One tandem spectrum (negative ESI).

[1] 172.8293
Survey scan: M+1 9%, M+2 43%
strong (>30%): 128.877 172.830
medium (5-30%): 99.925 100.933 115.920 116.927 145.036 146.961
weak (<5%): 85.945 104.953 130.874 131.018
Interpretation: Reads as inorganic or metal-containing ion. Retention time: 0.4 min. Collision energy 40.

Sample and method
Source: Homo sapiens
Instrument: Thermo Q Exactive HF-X Orbitrap
Preparation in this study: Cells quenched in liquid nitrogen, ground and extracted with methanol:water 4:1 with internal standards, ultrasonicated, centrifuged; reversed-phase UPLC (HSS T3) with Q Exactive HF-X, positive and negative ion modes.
Method: negative ion mode
Genotype: non-targeting control shRNA
Strain: SNU-668 Erastin-resistant
Material: gastric cancer cells
Run details: treatment: Control
Dataset: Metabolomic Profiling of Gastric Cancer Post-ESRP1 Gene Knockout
